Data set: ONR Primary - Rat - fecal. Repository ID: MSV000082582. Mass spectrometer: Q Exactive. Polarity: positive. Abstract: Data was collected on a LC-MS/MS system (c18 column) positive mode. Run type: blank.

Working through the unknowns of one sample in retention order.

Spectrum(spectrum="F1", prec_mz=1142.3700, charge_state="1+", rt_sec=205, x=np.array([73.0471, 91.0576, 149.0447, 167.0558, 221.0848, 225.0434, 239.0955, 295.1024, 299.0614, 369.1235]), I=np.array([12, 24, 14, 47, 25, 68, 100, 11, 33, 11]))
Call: Likely siloxane background ion. Estimated probability 0.95.

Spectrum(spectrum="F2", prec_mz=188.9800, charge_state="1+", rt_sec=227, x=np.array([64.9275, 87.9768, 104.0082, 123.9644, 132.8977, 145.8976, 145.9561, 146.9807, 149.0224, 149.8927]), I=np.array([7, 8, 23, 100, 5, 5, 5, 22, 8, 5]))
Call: Likely inorganic or metal-containing ion. Estimated probability 0.80.

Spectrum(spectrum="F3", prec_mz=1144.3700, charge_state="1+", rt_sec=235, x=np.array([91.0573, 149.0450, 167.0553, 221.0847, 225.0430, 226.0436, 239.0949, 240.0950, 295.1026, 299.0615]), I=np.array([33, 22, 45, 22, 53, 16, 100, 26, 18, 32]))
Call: Likely siloxane background ion. Estimated probability 0.95.

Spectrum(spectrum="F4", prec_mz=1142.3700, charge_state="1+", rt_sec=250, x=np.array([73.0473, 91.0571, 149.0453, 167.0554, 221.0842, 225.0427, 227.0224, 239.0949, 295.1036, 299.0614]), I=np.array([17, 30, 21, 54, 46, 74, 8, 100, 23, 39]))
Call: Likely siloxane background ion. Estimated probability 0.95.

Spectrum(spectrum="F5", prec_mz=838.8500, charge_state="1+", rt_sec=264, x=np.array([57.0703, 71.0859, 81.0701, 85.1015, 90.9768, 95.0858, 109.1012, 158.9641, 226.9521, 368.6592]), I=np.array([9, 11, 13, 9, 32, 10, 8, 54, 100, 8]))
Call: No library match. Formula: undetermined.

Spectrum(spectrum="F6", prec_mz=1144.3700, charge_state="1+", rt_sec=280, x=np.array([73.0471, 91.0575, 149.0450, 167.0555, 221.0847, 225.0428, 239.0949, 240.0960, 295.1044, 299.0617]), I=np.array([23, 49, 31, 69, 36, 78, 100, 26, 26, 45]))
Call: Likely siloxane background ion. Estimated probability 0.95.

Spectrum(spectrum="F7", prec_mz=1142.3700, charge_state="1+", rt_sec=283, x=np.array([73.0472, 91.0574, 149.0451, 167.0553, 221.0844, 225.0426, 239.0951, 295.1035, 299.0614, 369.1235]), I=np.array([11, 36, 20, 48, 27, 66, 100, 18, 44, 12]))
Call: Likely siloxane background ion. Estimated probability 0.95.

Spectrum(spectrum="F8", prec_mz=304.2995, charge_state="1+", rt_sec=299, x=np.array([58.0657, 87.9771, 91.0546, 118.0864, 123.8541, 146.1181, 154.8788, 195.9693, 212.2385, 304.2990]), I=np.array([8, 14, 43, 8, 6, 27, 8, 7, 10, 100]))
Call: The ion is C21H38N+.

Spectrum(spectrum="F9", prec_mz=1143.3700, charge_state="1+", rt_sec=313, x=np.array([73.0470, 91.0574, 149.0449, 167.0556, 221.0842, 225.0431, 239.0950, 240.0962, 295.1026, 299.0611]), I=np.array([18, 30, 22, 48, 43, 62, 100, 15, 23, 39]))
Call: Likely siloxane background ion. Estimated probability 0.95.

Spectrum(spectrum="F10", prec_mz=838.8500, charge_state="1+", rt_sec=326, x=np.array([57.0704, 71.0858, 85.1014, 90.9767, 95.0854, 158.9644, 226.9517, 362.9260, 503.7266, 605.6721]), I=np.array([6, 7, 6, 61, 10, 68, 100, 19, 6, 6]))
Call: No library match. Formula: undetermined.

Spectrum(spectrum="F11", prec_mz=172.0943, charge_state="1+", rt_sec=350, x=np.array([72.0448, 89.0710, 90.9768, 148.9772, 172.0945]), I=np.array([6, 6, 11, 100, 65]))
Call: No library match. Formula: undetermined.

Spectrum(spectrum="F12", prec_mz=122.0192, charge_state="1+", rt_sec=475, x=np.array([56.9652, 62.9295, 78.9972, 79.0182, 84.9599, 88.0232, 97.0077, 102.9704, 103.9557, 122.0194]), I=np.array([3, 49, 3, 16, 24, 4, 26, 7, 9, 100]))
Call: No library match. Formula: undetermined.
